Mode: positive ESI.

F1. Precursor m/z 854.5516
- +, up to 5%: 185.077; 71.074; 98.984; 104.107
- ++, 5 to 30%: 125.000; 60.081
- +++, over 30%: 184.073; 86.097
A weak lead: PC 38:6;O3, C46H80NO11P, [M+H]+. Retention time: 3.1 min.
Peak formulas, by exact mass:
- 184.073 C5H15NO4P+
- 125.000 C2H6O4P+
- 86.097 C5H12N+
- 60.081 C3H10N+

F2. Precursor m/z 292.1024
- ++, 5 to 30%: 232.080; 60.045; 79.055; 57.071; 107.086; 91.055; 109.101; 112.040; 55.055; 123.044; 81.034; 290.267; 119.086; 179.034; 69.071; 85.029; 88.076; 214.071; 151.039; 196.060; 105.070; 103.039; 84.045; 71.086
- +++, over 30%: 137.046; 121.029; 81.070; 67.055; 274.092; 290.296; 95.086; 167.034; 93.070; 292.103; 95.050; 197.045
Ion C11H18NO8+, likely [M+H]+ of C11H17NO8; structure open. Retention time: 3.2 min.
Possible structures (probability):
- 5-N-Acetyl-2-deoxy-2,3-didehydro-neuraminic acid, CC(=O)NC1C(O)C=C(C(=O)O)OC1C(O)C(O)CO as [M+H]+: 23%
- N-acetylneuraminate, CC(=O)NC1C(O)CC(O)(C(=O)O)OC1C(O)C(O)CO as [M+H-H2O]+: 22%
- CC(=O)NC1C2CC(O)(OC1C(O)C(O)CO)C(=O)O2 as [M+H]+: 3%
- none of these: 52%
Peak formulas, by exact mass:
- 292.103 precursor
- 197.045 C9H9O5+ (loss of C2H9NO3)
- 196.060 C9H10NO4+ (loss of C2H8O4)
- 179.034 C9H7O4+ (loss of C2H11NO4)
- 167.034 C8H7O4+ (loss of C3H11NO4)
- 151.039 C8H7O3+ (loss of C3H11NO5)
- 123.044 C7H7O2+ (loss of C4H11NO6)
- 121.029 C7H5O2+ (loss of C4H13NO6)
- 119.086 C9H11+ (loss of C2H7NO8)
- 112.040 C5H6NO2+ (loss of C6H12O6)
- 109.101 C8H13+ (loss of C3H5NO8)
- 107.086 C8H11+ (loss of C3H7NO8)
- 105.070 C8H9+ (loss of C3H9NO8)
- 103.039 C4H7O3+ (loss of C7H11NO5)
- 95.086 C7H11+ (loss of C4H7NO8)
- 95.050 C6H7O+ (loss of C5H11NO7)
- 93.070 C7H9+ (loss of C4H9NO8)
- 91.055 C7H7+
- 88.076 C4H10NO+
- 85.029 C4H5O2+
- 84.045 C4H6NO+
- 81.070 C6H9+
- 81.034 C5H5O+
- 79.055 C6H7+
- 71.086 C5H11+
- 69.071 C5H9+
- 67.055 C5H7+
- 60.045 C2H6NO+
- 57.071 C4H9+
- 55.055 C4H7+

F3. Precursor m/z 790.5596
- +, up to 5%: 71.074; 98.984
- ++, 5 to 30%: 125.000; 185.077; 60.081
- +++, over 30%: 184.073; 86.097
A weak lead: PC 34:2;O2, C42H80NO10P, [M+H]+. Retention time: 3.2 min.
Peak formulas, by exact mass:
- 184.073 C5H15NO4P+
- 125.000 C2H6O4P+
- 86.097 C5H12N+
- 60.081 C3H10N+

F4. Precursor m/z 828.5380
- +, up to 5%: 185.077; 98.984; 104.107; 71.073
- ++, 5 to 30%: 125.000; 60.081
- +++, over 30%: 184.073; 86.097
Tentative composition C44H79NO11P+. Likely class: Glycerophospholipids. Retention time: 3.2 min.
Peak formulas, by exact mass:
- 184.073 C5H15NO4P+
- 125.000 C2H6O4P+
- 86.097 C5H12N+
- 60.081 C3H10N+

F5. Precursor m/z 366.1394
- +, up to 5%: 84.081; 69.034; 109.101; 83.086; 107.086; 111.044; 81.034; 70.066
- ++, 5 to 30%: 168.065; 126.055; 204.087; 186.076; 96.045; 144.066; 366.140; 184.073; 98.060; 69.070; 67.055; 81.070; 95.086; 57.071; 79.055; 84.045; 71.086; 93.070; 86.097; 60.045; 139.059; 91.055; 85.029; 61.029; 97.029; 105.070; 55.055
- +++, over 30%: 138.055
[M+H-H2O]+ of C14H25NO11; probably Glycan Lacto-N-biose, CC(=O)NC1C(O)OC(CO)C(O)C1OC1OC(CO)C(O)C(O)C1O or a near isomer. Likely class: Organooxygen compounds. Retention time: 3.2 min.
Possible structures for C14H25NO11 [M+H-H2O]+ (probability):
- Gal.beta.1-4GlcNAc, CC(=O)NC1C(O)OC(CO)C(OC2OC(CO)C(O)C(O)C2O)C1O: 15%
- Glycan Lacto-N-biose, CC(=O)NC1C(O)OC(CO)C(O)C1OC1OC(CO)C(O)C(O)C1O: 6%
- beta-Galf-(1->4)-GlcpNAc, CC(=O)NC1C(O)OC(CO)C(OC2OC(C(O)CO)C(O)C2O)C1O: 5%
- none of these: 74%
Peak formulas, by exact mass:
- 366.140 precursor
- 204.087 C8H14NO5+ (loss of C6H10O5)
- 186.076 C8H12NO4+ (loss of C6H12O6)
- 184.073 C9H12O4+•
- 168.065 C8H10NO3+ (loss of C6H14O7)
- 144.066 C6H10NO3+
- 138.055 C7H8NO2+
- 126.055 C6H8NO2+
- 109.101 C8H13+
- 107.086 C8H11+
- 105.070 C8H9+
- 98.060 C5H8NO+
- 97.029 C5H5O2+
- 96.045 C5H6NO+
- 95.086 C7H11+
- 93.070 C7H9+
- 91.055 C7H7+
- 86.097 C5H12N+
- 85.029 C4H5O2+
- 84.081 C5H10N+
- 84.045 C4H6NO+
- 83.086 C6H11+
- 81.070 C6H9+
- 79.055 C6H7+
- 71.086 C5H11+
- 69.070 C5H9+
- 69.034 C4H5O+
- 67.055 C5H7+
- 61.029 C2H5O2+
- 60.045 C2H6NO+
- 57.071 C4H9+
- 55.055 C4H7+

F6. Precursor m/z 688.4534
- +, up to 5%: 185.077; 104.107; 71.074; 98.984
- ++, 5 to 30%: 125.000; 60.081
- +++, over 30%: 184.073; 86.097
Tentative composition C36H67NO9P+. Likely class: Glycerophospholipids. Retention time: 3.1 min.
Peak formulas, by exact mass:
- 184.073 C5H15NO4P+
- 125.000 C2H6O4P+
- 86.097 C5H12N+
- 60.081 C3H10N+

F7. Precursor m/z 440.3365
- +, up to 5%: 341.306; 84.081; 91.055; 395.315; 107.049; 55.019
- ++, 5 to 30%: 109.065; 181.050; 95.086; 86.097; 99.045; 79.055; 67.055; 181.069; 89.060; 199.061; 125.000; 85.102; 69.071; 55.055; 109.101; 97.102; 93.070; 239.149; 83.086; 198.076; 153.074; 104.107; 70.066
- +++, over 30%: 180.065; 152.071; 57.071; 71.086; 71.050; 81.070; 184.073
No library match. No formula scored well. Fragments with one fitting formula: 109.101 C8H13+, 109.065 C7H9O+, 104.107 C5H14NO+, 99.045 C5H7O2+, 97.102 C7H13+, 95.086 C7H11+, 93.070 C7H9+, 89.060 C4H9O2+, 86.097 C5H12N+, 85.102 C6H13+, 83.086 C6H11+, 81.070 C6H9+, 79.055 C6H7+, 71.086 C5H11+, 71.050 C4H7O+, 70.066 C4H8N+, 69.071 C5H9+, 67.055 C5H7+, 57.071 C4H9+, 55.055 C4H7+. Retention time: 3.2 min.

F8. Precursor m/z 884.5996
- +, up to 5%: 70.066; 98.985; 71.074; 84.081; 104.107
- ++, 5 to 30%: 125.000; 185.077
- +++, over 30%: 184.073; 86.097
[M+H]+ of C48H86NO11P; a weak lead is CCCCCC=CCC=CCCCCCCCCCC(=O)OC(COC(=O)CCCCCCC1C(O)CC(=O)C1C=CC(O)CCCCC)COP(=O)([O-])OCC[N+](C)(C)C or something close to it. Likely class: Glycerophospholipids. Retention time: 3.2 min.
Peak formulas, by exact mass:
- 184.073 C5H15NO4P+
- 125.000 C2H6O4P+
- 98.985 H4O4P+
- 86.097 C5H12N+
- 70.066 C4H8N+

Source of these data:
Sample origin: Mus musculus
Instrument: Q Exactive
Run details: extract: methanol-water (1:1); material: heart slices; method: C8 column, positive mode, Q Exactive; latitude and longitude as deposited: 35.19 N, 97.44 W
Study: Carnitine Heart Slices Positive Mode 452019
